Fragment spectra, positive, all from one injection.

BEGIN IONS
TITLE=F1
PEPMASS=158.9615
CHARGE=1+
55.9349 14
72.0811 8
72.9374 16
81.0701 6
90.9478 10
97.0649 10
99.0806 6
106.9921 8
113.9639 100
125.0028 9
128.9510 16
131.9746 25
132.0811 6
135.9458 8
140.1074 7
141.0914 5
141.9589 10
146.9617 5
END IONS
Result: Reads as inorganic or metal-containing ion. tR 71 s.

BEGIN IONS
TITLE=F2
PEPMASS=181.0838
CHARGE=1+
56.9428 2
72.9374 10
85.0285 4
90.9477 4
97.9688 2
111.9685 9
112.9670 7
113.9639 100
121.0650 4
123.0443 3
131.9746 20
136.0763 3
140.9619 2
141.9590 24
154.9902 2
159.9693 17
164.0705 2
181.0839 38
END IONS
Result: The ion is C8H14NaO3+. Another ion of the same compound would help confirm this. Some main peaks are unassigned, so the spectrum may be mixed. tR 74 s.

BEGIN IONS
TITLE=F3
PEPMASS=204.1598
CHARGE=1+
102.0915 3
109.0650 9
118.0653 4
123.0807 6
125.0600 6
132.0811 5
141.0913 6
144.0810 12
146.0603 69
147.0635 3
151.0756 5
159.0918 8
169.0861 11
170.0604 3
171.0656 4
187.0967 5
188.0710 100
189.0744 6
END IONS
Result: Tentative composition C10H22NO3+. This spectrum alone may not be enough to confirm it. Some main peaks are unassigned, so the spectrum may be mixed. tR 75 s.

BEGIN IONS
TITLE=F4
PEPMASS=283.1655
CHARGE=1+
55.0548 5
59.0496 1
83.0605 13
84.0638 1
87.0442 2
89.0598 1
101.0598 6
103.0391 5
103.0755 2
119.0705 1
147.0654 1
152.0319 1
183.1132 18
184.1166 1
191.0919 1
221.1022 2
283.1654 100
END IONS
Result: Tentative composition C14H23N2O4+. tR 75 s.
Chance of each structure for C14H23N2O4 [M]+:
- Cc1n(CCCCC(=O)O)cc[n+]1CCCCC(=O)O (in silico), p=16%
- something else, p=84%
Annotated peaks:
- 55.0548 = C4H7+
- 59.0496 = C3H7O+
- 83.0605 = C4H7N2+
- 87.0442 = C4H7O2+
- 101.0598 = C5H9O2+
- 103.0391 = C4H7O3+
- 103.0755 = C5H11O2+
- 119.0705 = C5H11O3+
- 147.0654 = C6H11O4+
- 183.1132 = C9H15N2O2+
- 283.1654 = precursor

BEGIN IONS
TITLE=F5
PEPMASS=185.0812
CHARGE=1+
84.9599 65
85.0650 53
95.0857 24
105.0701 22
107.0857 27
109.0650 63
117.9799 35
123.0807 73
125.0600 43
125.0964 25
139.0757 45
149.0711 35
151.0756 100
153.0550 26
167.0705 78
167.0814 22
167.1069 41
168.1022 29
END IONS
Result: C9H13O4+; most likely C9H12O4 as [M+H]+. No structure assigned. tR 74 s.
Annotated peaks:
- 85.0650 = C5H9O+
- 95.0857 = C7H11+ loss of C2H2O4
- 105.0701 = C8H9+ loss of CH4O4
- 107.0857 = C8H11+ loss of CH2O4
- 109.0650 = C7H9O+ loss of C2H4O3
- 123.0807 = C8H11O+ loss of CH2O3
- 125.0600 = C7H9O2+ loss of C2H4O2
- 139.0757 = C8H11O2+ loss of CH2O2
- 153.0550 = C8H9O3+ loss of CH4O
- 167.0705 = C9H11O3+ loss of H2O

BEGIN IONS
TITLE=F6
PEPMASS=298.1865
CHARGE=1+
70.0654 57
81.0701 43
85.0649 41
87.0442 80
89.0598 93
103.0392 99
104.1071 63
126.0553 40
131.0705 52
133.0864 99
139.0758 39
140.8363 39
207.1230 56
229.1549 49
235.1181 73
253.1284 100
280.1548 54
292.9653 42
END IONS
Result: The ion is C12H28NO7+. A better scan would help confirm this. tR 70 s.
Annotated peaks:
- 81.0701 = C6H9+
- 85.0649 = C5H9O+
- 87.0442 = C4H7O2+
- 89.0598 = C4H9O2+
- 103.0392 = C4H7O3+
- 131.0705 = C6H11O3+
- 133.0864 = C6H13O3+
- 139.0758 = C8H11O2+
- 207.1230 = C9H19O5+ loss of C3H9NO2
- 235.1181 = C10H19O6+ loss of C2H9NO
- 253.1284 = C10H21O7+ loss of C2H7N

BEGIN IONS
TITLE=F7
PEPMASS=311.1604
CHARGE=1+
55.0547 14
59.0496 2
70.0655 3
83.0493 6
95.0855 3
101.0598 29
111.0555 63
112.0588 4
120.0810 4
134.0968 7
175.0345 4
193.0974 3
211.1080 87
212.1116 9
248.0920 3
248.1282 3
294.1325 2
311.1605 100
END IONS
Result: The ion is C15H23N2O5+. Class: Carboxylic acids and derivatives. A better scan would help confirm this. tR 76 s.
Annotated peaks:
- 55.0547 = C4H7+
- 83.0493 = C5H7O+
- 101.0598 = C5H9O2+
- 111.0555 = C5H7N2O+
- 120.0810 = C8H10N+
- 134.0968 = C9H12N+
- 175.0345 = C5H7N2O5+
- 211.1080 = C10H15N2O3+
- 311.1605 = precursor

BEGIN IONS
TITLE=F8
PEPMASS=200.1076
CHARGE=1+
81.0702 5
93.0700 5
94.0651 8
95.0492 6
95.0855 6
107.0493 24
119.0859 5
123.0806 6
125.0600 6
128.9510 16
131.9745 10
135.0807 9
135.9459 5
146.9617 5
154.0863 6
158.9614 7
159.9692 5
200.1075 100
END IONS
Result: C13H14NO+; most likely C13H13NO as [M+H]+. No structure assigned. tR 76 s.

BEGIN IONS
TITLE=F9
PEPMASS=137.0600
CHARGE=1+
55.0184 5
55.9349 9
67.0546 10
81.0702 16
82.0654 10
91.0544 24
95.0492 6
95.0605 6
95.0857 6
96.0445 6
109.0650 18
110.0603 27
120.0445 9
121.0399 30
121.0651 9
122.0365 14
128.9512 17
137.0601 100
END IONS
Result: C8H9O2+; most likely C8H8O2 as [M+H]+. No structure assigned. tR 68 s.

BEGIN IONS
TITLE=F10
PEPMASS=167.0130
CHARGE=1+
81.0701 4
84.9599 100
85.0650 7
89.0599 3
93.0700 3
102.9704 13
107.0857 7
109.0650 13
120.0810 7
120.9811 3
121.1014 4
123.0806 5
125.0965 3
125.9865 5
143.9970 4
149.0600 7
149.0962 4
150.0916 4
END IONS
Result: Reads as calcium adduct ion (CaC5H7N2O2+). tR 76 s.

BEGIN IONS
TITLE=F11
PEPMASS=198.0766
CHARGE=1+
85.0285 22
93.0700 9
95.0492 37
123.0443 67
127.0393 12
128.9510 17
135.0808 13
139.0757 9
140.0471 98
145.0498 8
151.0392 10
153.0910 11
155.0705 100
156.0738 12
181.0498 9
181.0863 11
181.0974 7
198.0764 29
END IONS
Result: Tentative composition C9H12NO4+. tR 70 s.
Annotated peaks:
- 85.0285 = C4H5O2+
- 93.0700 = C7H9+
- 95.0492 = C6H7O+
- 123.0443 = C7H7O2+ loss of C2H5NO2
- 127.0393 = C6H7O3+ loss of C3H5NO
- 139.0757 = C8H11O2+ loss of CHNO2
- 140.0471 = C7H8O3+•
- 145.0498 = C6H9O4+ loss of C3H3N
- 151.0392 = C8H7O3+ loss of CH5NO
- 155.0705 = C8H11O3+ loss of HNCO
- 181.0498 = C9H9O4+ loss of NH3
- 198.0764 = precursor

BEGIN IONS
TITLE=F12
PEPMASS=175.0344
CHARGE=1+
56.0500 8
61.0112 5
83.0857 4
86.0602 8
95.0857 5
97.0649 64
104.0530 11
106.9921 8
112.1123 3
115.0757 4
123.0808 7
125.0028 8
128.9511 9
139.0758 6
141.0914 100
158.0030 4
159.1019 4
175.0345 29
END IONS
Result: Unknown. tR 72 s.

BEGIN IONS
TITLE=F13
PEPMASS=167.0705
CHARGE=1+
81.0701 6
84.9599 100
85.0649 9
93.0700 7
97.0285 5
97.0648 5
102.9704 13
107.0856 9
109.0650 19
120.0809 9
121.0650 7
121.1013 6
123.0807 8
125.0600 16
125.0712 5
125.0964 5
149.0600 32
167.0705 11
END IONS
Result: C9H11O3+; most likely C9H10O3 as [M+H]+. No structure assigned. Some main peaks are unassigned, so the spectrum may be mixed. tR 69 s.

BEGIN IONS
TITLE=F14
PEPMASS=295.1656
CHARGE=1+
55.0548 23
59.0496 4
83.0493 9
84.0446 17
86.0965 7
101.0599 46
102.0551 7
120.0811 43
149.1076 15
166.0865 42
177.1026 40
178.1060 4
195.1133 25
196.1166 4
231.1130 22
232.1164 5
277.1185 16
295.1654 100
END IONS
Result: [M+H]+ of C15H22N2O4; a weak lead is H-Leu-Tyr-OH, CC(C)CC(N)C(=O)NC(Cc1ccc(O)cc1)C(=O)O or something close to it. Class: Carboxylic acids and derivatives. A better scan would help confirm this. tR 77 s.
Chance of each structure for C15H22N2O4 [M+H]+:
- Ile-Tyr, CCC(C)C(N)C(=O)NC(Cc1ccc(O)cc1)C(=O)O, p=6%
- H-Leu-Tyr-OH, CC(C)CC(N)C(=O)NC(Cc1ccc(O)cc1)C(=O)O, p=4%
- something else, p=90%
Annotated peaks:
- 55.0548 = C4H7+
- 59.0496 = C3H7O+
- 83.0493 = C5H7O+
- 84.0446 = C4H6NO+
- 86.0965 = C5H12N+
- 101.0599 = C5H9O2+
- 102.0551 = C4H8NO2+
- 120.0811 = C8H10N+
- 149.1076 = C9H13N2+
- 166.0865 = C9H12NO2+
- 177.1026 = C10H13N2O+
- 195.1133 = C10H15N2O2+
- 231.1130 = C13H15N2O2+ loss of C2H8O2
- 295.1654 = precursor

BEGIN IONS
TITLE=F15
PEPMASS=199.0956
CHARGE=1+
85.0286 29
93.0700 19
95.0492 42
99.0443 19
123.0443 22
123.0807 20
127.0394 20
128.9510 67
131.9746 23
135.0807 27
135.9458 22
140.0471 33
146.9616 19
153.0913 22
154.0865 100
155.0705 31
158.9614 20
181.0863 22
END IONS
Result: Mass differences fit H2O to 181.0863, CH2O2 to 153.0913, CH2O2 + H2O to 135.0807. Low-mass fragments fit 155.0705 C8H11O3+, 154.0865 C8H12NO2+, 135.0807 C9H11O+, 127.0394 C6H7O3+, 123.0807 C8H11O+, 123.0443 C7H7O2+, 99.0443 C5H7O2+, 95.0492 C6H7O+, 93.0700 C7H9+, 85.0286 C4H5O2+. tR 68 s.

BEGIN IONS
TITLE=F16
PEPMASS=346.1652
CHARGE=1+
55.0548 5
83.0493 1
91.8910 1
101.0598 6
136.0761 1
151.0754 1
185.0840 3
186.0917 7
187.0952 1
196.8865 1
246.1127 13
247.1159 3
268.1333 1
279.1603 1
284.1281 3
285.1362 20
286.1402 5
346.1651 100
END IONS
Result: Tentative composition C19H24NO5+. A better scan would help confirm this. tR 71 s.
Annotated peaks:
- 55.0548 = C4H7+
- 83.0493 = C5H7O+
- 101.0598 = C5H9O2+
- 136.0761 = C8H10NO+
- 151.0754 = C9H11O2+
- 185.0840 = C12H11NO+•
- 186.0917 = C12H12NO+
- 246.1127 = C14H16NO3+
- 284.1281 = C17H18NO3+ loss of C2H6O2
- 285.1362 = C17H19NO3+•
- 346.1651 = precursor

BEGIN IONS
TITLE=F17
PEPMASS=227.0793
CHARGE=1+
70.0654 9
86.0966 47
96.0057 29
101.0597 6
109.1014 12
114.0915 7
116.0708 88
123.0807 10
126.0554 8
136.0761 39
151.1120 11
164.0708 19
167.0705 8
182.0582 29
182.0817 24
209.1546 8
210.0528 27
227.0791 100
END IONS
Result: Tentatively Tryptophan, NC(Cc1c[nH]c2ccccc12)C(=O)O (C11H12N2O2, [M+Na]+). tR 68 s.
Chance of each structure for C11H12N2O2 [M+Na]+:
- Tryptophan, NC(Cc1c[nH]c2ccccc12)C(=O)O, p=53%
- something else, p=47%
Annotated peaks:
- 70.0654 = C4H8N+
- 96.0057 = C2H3NNaO2+
- 101.0597 = C5H9O2+
- 116.0708 = C5H10NO2+
- 123.0807 = C8H11O+
- 126.0554 = C6H8NO2+
- 136.0761 = C8H10NO+ loss of C3H2NNaO
- 164.0708 = C9H10NO2+ loss of C2H2NNa
- 182.0582 = C10H9NNaO+ loss of CH3NO
- 182.0817 = C10H11N2Na+•
- 210.0528 = C11H9NNaO2+ loss of NH3
- 227.0791 = precursor

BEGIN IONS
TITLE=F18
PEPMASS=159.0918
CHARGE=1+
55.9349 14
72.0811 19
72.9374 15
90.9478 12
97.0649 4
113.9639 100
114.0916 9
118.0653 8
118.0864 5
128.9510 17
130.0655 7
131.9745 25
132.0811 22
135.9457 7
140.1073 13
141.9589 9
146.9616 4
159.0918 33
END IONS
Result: Tentative composition C10H11N2+. Some main peaks are unassigned, so the spectrum may be mixed. tR 69 s.

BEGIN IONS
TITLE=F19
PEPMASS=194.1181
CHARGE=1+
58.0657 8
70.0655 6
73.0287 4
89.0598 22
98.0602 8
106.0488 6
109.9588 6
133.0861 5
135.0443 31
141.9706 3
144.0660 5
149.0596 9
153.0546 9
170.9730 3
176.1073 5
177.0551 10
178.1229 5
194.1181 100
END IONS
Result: C11H16NO2+; most likely C11H15NO2 as [M+H]+. No structure assigned. tR 72 s.
Annotated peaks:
- 58.0657 = C3H8N+
- 70.0655 = C4H8N+
- 73.0287 = C3H5O2+
- 98.0602 = C5H8NO+ loss of C6H8O
- 135.0443 = C8H7O2+ loss of C3H9N
- 149.0596 = C9H9O2+ loss of C2H7N
- 176.1073 = C11H14NO+ loss of H2O
- 194.1181 = precursor

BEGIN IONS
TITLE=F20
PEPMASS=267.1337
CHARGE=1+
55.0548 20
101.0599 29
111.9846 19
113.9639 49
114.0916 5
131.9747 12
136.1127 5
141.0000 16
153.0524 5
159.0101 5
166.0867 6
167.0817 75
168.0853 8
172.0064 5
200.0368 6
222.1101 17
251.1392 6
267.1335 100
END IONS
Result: Tentative composition C13H19N2O4+. Another ion of the same compound would help confirm this. tR 71 s.
Annotated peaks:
- 55.0548 = C4H7+
- 101.0599 = C5H9O2+
- 114.0916 = C6H12NO+
- 136.1127 = C9H14N+
- 166.0867 = C9H12NO2+
- 167.0817 = C8H11N2O2+
- 267.1335 = precursor

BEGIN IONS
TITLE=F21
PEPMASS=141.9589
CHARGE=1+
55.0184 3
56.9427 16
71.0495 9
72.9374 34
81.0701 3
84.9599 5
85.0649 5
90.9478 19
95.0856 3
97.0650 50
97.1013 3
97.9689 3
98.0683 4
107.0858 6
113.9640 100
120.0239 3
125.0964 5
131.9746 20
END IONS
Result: Reads as iron adduct ion (FeC3H4NO2+). tR 72 s.

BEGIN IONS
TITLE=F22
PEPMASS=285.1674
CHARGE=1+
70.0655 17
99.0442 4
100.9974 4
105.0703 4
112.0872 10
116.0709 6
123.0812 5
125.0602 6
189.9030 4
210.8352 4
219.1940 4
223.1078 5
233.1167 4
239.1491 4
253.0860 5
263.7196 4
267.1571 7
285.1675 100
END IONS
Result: Tentative formulas, best first: C11H21N6O3+, score 0.81. If right, neutral C11H20N6O3, [M+H]+. Assuming C11H21N6O3+: fragments: 267.1571 C11H19N6O2+, 125.0602 C7H9O2+, 116.0709 C5H10NO2+, 112.0872 C5H10N3+, 100.9974 C2HN2O3+, 99.0442 C5H7O2+, 70.0655 C4H8N+. Mass differences fit H2O to 267.1571. tR 70 s.

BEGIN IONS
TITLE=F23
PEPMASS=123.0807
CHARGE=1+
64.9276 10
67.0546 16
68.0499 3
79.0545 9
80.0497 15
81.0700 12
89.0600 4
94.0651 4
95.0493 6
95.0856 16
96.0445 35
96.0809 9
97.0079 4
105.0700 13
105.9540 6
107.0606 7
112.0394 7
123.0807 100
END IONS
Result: The ion is C8H11O+. tR 72 s.

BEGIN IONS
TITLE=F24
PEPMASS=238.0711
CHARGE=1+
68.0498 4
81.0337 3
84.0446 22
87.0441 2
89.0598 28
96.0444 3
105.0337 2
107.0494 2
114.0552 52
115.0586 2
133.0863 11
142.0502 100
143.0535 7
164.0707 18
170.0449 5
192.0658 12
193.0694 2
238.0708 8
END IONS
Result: Tentatively O=C(CN1C(=O)CCC1C(=O)O)c1ccco1 (C11H11NO5, [M+H]+). Class: Carboxylic acids and derivatives. tR 68 s.
Chance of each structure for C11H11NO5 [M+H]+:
- O=C(CN1C(=O)CCC1C(=O)O)c1ccco1, p=69%
- something else, p=31%
Annotated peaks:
- 68.0498 = C4H6N+
- 84.0446 = C4H6NO+
- 114.0552 = C5H8NO2+
- 142.0502 = C6H8NO3+ loss of C5H4O2
- 164.0707 = C9H10NO2+ loss of C2H2O3
- 170.0449 = C7H8NO4+ loss of C4H4O
- 192.0658 = C10H10NO3+ loss of CH2O2
- 238.0708 = precursor

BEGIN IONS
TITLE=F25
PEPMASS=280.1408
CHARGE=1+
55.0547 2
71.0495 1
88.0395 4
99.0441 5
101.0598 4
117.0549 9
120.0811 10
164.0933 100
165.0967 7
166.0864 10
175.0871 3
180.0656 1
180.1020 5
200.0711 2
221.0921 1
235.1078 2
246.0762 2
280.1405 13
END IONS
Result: Tentatively N6-Ethyl-deoxyadenosine, CCNc1ncnc2c1ncn2C1CC(O)C(CO)O1 (C12H17N5O3, [M+H]+). Class: Purine nucleosides. tR 71 s.
Chance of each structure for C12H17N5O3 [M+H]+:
- N6-Ethyl-deoxyadenosine, CCNc1ncnc2c1ncn2C1CC(O)C(CO)O1, p=51%
- something else, p=49%
Annotated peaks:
- 88.0395 = C3H6NO2+
- 99.0441 = C5H7O2+
- 117.0549 = C5H9O3+
- 120.0811 = C8H10N+
- 164.0933 = C7H10N5+
- 166.0864 = C9H12NO2+
- 180.1020 = C10H14NO2+
- 280.1405 = precursor

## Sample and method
Source: Homo sapiens
MS platform: Q Exactive
Study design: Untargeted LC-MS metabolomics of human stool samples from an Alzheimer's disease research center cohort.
This injection: material: stool
Data set: U19 Stanford ADRC Samples
MassIVE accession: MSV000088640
